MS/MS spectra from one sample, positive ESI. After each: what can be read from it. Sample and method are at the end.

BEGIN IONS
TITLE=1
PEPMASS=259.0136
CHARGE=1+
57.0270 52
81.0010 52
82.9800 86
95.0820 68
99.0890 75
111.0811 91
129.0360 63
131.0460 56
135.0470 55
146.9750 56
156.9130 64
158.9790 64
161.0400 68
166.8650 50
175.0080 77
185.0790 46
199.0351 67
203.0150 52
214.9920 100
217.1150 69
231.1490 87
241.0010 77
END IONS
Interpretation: Formula: undetermined. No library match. It comes off at 610 s.

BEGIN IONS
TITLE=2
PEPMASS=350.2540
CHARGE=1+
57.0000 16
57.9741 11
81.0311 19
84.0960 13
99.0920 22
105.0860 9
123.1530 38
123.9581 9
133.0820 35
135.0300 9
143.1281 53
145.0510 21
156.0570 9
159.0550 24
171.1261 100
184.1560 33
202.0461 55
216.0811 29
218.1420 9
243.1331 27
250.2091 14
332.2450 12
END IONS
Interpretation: Formula: undetermined. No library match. It comes off at 610 s.

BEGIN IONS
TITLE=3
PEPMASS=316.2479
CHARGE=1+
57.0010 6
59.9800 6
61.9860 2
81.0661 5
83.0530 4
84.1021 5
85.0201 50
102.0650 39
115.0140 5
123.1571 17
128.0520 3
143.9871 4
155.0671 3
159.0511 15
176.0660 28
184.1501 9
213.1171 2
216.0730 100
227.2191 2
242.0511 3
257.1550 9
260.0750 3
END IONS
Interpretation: Ion formula C17H34NO4+; adduct and structure open. A better scan would help confirm this. Some main peaks are unassigned, so the spectrum may be mixed. It comes off at 611 s.

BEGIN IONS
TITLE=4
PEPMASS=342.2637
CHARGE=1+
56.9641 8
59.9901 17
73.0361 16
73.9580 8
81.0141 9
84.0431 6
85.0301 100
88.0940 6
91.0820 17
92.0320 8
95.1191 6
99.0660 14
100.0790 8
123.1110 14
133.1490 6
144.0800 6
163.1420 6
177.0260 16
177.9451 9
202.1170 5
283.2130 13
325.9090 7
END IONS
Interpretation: Best ion formula, uncertain: C19H36NO4+. Some main peaks are unassigned, so the spectrum may be mixed. It comes off at 611 s.

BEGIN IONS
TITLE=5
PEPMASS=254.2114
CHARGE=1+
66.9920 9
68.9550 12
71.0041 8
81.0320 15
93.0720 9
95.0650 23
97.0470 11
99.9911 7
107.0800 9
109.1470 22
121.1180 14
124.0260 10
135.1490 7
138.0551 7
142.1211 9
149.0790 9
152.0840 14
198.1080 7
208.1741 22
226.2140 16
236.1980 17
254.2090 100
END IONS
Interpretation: Formula: undetermined. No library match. It comes off at 612 s.

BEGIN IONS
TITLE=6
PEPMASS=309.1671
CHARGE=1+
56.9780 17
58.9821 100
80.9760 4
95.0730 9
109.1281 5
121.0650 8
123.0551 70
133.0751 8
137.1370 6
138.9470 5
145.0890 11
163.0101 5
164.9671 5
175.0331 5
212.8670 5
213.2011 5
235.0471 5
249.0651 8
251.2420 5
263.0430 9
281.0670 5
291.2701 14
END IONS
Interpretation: Formula candidates: C13H29N2O2S2+, score 0.11. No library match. It comes off at 614 s.

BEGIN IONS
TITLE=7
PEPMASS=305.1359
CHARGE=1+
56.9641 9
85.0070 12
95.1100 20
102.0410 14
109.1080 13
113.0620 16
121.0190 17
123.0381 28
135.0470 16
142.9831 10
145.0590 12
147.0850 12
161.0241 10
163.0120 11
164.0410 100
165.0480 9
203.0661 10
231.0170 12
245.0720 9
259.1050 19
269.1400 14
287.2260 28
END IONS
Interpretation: Formula: undetermined. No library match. It comes off at 616 s.

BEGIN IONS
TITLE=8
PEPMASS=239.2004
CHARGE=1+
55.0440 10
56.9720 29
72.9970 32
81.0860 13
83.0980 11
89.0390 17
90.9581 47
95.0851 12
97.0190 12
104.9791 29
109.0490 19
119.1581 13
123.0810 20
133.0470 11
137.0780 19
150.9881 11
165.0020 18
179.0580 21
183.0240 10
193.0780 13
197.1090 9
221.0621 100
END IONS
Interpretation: Best ion formula, uncertain: C15H27O2+. Some main peaks are unassigned, so the spectrum may be mixed. It comes off at 618 s.

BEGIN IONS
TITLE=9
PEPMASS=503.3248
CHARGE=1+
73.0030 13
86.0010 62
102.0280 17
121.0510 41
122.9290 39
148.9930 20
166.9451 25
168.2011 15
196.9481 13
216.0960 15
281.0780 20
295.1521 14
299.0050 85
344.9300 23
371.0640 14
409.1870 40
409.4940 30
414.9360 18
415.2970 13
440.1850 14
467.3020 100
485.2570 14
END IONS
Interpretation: Neutral losses: 2 H2O to 467.3020. Formula: undetermined. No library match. It comes off at 619 s.

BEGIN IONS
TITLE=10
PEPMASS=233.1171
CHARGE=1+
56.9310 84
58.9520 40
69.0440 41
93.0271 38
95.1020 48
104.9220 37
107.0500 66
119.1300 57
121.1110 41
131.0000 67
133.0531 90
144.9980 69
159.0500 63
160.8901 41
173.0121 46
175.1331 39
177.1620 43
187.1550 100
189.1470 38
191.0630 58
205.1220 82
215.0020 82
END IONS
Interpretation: Neutral losses: CO to 205.1220. Formula: undetermined. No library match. It comes off at 619 s.

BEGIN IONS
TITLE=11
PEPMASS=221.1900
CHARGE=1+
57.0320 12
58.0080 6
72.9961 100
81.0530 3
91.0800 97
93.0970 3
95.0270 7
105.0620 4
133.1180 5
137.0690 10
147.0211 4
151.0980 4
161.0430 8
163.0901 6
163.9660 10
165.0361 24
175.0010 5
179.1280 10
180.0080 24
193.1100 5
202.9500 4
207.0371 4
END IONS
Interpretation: Best ion formula, uncertain: C15H25O+. Another ion of the same compound would help confirm this. Some main peaks are unassigned, so the spectrum may be mixed. It comes off at 619 s.

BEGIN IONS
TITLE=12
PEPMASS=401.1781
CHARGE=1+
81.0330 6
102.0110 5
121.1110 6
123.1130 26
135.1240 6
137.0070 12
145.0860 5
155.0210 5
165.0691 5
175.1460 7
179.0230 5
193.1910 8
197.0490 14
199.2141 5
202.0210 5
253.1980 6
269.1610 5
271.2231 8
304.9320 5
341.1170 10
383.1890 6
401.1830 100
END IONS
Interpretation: Formula: undetermined. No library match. It comes off at 619 s.

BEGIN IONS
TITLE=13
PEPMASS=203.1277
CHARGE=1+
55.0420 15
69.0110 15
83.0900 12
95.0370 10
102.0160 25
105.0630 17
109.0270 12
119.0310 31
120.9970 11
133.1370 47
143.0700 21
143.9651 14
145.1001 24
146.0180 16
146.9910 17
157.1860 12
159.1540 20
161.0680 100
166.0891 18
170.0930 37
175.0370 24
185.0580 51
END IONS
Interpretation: Best ion formula, uncertain: C10H19O4+. It comes off at 620 s.

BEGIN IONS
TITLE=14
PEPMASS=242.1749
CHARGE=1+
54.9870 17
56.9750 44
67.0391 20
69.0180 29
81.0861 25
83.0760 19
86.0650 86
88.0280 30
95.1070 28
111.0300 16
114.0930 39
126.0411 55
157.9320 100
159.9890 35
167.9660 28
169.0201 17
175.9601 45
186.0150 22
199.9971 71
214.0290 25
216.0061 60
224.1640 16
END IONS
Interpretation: Best ion formula, uncertain: C13H24NO3+. Some main peaks are unassigned, so the spectrum may be mixed. It comes off at 621 s.

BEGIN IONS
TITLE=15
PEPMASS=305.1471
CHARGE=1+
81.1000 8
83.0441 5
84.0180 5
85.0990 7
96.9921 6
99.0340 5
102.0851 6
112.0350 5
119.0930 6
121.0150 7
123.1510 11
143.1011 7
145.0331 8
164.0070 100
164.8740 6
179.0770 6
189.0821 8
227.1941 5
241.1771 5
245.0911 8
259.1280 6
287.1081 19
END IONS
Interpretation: Ion formula C14H22N2NaO4+; adduct and structure open. A better scan would help confirm this. It comes off at 621 s.
Peak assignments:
96.9921 C4HO3+
164.0070 C6H5NaO4+•

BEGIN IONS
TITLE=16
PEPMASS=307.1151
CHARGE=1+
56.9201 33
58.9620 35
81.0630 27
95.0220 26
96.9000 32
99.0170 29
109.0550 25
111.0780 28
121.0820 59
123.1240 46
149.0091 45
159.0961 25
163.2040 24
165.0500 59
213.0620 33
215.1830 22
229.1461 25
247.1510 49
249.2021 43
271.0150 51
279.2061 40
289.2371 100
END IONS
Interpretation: Best ion formula, uncertain: C14H20NaO6+. Another ion of the same compound would help confirm this. It comes off at 622 s.

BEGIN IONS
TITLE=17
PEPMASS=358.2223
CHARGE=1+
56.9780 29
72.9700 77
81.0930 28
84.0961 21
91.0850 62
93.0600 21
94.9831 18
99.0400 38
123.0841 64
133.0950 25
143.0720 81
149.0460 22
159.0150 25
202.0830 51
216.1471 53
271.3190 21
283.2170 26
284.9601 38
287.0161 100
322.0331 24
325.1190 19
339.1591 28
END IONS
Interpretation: Formula: undetermined. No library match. It comes off at 623 s.

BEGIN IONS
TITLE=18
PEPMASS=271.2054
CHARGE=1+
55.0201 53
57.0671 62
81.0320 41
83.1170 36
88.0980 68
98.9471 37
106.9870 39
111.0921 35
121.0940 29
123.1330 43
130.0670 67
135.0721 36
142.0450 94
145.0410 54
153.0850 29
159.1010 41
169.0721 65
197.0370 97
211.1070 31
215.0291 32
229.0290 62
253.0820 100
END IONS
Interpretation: Best ion formula, uncertain: C19H27O+. Another ion of the same compound would help confirm this. Some main peaks are unassigned, so the spectrum may be mixed. It comes off at 624 s.

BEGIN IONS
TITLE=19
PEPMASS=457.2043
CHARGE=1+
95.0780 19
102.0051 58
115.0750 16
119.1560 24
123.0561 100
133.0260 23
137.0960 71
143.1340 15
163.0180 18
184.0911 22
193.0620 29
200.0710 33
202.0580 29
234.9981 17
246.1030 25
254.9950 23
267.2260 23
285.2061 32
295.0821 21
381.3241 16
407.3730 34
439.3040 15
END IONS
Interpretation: Formula: undetermined. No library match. It comes off at 624 s.

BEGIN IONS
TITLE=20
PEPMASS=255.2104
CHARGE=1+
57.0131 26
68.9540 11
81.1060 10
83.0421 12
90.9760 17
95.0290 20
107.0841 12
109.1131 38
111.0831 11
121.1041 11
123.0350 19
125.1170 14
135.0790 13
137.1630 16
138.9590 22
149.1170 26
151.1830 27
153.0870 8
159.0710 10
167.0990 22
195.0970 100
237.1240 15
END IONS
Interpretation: Formula: undetermined. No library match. It comes off at 624 s.

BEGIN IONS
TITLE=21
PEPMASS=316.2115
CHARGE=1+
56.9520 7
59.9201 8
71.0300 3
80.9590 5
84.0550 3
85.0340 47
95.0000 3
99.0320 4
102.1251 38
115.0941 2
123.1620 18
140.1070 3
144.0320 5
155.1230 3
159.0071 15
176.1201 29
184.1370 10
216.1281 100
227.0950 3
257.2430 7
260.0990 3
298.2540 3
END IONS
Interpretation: Ion formula C16H30NO5+; adduct and structure open. A better scan would help confirm this. Some main peaks are unassigned, so the spectrum may be mixed. It comes off at 625 s.

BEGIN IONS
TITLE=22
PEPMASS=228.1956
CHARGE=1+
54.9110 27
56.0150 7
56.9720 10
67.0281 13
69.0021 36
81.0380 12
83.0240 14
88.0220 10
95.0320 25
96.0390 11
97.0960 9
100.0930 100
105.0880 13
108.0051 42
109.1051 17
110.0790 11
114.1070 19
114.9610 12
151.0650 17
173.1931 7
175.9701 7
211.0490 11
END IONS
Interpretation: Best ion formula, uncertain: C13H26NO2+. Some main peaks are unassigned, so the spectrum may be mixed. It comes off at 625 s.

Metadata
Organism: Homo sapiens
Instrument: Orbitrap Eclipse
Preparation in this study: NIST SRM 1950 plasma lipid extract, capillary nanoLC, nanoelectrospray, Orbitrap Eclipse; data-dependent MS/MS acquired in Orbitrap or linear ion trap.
Method: MS/MS in quadrupole linear ion trap
Material: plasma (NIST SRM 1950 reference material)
Title: Maximizing MS/MS Acquisition for Lipidomics Using Capillary Separation and Orbitrap Tribrid Mass Spectrometer
